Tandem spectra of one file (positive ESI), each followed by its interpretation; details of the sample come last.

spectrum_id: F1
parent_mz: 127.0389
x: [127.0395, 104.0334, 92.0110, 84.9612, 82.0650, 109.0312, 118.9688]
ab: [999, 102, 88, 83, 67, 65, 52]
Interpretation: Ion formula probably C6H7O3+. Elutes at 6.9 min.

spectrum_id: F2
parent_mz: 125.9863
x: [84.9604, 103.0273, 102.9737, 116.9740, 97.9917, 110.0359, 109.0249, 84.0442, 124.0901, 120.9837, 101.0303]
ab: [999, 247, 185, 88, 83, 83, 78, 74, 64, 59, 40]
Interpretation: Probably not a sample metabolite as such: calcium adduct ion, CaC3H4NO2+. Elutes at 6.9 min.

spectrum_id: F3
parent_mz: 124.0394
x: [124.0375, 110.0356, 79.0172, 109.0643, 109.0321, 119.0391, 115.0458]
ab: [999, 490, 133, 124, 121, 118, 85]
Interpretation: Neutral losses: CH3NO to 79.0172. Fragments with one fitting formula: 79.0172 C5H3O+. Formula candidates: C6H6NO2+, score 0.66. Elutes at 7.0 min.

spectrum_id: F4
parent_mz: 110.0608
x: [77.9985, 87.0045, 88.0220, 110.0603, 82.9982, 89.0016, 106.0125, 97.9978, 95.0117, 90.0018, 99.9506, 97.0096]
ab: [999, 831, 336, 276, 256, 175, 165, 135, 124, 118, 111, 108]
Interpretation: Ion formula probably C6H8NO+. A better scan would help confirm this. Much of the strong signal is not assigned to this ion. Elutes at 7.0 min.

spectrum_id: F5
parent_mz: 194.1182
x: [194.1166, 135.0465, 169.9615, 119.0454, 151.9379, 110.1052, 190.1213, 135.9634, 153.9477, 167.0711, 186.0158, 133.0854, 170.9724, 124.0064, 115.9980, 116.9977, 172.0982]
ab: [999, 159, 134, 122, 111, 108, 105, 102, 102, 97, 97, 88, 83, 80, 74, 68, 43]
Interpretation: Ion formula probably C11H16NO2+. A better scan would help confirm this. Elutes at 7.1 min.

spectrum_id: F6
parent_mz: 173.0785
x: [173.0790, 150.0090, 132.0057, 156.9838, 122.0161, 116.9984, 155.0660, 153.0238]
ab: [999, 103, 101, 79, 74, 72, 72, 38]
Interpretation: Ion formula probably C6H14NaO4+. This spectrum alone may not be enough to confirm it. Elutes at 7.1 min.

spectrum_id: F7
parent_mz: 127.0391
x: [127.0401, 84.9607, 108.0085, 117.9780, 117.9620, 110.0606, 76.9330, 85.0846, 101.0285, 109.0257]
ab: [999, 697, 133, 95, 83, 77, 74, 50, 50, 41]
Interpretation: Ion formula probably C6H7O3+. Elutes at 7.2 min.

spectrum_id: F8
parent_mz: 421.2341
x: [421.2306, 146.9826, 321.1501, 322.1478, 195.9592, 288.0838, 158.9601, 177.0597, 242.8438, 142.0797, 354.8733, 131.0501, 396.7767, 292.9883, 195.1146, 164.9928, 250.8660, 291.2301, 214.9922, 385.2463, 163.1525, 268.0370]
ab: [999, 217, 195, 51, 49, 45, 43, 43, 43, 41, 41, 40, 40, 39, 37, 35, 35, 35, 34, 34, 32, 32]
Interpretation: Ion formula probably C18H39NaO7P+. A better scan would help confirm this. Elutes at 7.5 min.

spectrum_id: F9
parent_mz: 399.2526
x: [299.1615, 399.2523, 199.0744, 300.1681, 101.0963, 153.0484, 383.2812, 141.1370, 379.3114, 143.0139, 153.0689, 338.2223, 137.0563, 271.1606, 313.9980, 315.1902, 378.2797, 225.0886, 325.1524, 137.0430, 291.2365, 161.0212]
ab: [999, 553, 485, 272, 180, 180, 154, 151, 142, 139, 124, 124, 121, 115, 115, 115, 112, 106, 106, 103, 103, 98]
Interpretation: [M+H]+ of C18H39O7P; best candidate, uncertain: Tri(butoxyethyl)phosphate, CCCCOCCOP(=O)(OCCOCCCC)OCCOCCCC. Elutes at 7.5 min.

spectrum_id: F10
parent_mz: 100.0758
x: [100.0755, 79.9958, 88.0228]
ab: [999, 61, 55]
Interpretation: Ion formula probably C5H10NO+. A better scan would help confirm this. Elutes at 7.5 min.

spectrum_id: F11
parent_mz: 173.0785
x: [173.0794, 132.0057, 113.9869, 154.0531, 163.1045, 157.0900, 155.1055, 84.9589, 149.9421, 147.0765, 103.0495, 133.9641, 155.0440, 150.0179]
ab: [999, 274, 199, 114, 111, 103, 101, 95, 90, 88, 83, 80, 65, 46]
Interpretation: Fragments with one fitting formula: 103.0495 C3H7N2O2+. Elutes at 7.5 min.

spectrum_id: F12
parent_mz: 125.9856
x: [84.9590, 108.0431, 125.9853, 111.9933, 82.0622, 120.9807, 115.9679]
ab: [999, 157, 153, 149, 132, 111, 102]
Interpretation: Likely inorganic or metal-containing ion. A better scan would help confirm this. Elutes at 7.5 min.

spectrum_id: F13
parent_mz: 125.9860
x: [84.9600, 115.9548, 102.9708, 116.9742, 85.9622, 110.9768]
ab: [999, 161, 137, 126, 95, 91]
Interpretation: Probably not a sample metabolite as such: calcium adduct ion, CaC3H4NO2+. Elutes at 7.6 min.

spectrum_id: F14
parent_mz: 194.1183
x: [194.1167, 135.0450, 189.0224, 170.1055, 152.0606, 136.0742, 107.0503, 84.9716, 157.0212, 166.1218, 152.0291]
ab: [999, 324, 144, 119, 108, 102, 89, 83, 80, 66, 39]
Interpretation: Ion formula probably C11H16NO2+. A better scan would help confirm this. Elutes at 7.7 min.

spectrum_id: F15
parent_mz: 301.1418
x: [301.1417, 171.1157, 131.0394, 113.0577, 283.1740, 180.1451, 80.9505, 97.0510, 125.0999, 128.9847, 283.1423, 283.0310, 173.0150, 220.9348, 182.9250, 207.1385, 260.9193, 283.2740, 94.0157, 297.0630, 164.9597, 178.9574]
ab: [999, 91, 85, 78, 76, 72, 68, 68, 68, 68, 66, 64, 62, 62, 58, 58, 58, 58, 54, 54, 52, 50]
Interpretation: Ion formula probably C16H22NaO4+. A better scan would help confirm this. Elutes at 7.7 min.

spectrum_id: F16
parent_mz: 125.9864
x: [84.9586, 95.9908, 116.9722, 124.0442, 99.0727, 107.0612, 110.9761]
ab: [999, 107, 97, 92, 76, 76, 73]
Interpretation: Likely inorganic or metal-containing ion. A better scan would help confirm this. Elutes at 7.7 min.

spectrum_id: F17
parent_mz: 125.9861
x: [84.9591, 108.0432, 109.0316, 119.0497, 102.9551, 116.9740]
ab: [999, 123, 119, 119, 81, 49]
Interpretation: Probably not a sample metabolite as such: calcium adduct ion, CaC3H4NO2+. Elutes at 7.8 min.

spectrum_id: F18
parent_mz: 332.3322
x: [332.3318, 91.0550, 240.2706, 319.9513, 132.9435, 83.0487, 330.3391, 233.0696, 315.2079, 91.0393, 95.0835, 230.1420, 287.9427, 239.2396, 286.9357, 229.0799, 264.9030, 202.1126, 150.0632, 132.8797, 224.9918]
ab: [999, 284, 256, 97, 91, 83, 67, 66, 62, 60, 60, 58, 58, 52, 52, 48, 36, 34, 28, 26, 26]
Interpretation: [M]+ of C23H42N: Benzyl-dimethyl-tetradecylammonium, CCCCCCCCCCCCCC[N+](C)(C)Cc1ccccc1, or an isomer much like it. Elutes at 7.8 min.

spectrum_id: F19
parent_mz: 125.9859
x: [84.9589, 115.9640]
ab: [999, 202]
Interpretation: Likely inorganic or metal-containing ion. Elutes at 7.8 min.

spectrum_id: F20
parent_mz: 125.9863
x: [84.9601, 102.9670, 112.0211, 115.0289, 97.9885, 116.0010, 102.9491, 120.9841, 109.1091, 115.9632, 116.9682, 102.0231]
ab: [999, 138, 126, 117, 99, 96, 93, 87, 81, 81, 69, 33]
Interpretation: Likely inorganic or metal-containing ion. Elutes at 7.9 min.

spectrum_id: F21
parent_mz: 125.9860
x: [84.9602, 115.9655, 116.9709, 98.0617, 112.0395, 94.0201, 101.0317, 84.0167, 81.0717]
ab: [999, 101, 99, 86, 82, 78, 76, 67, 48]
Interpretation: Likely inorganic or metal-containing ion. Elutes at 7.9 min.

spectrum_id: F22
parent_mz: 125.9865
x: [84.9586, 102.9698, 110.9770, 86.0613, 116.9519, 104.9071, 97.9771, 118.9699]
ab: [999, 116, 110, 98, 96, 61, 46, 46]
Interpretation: Likely inorganic or metal-containing ion. Elutes at 8.1 min.

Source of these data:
Acquired on: maXis 4G
Method: maXis 4G LC-MS
Run type: blank
Title: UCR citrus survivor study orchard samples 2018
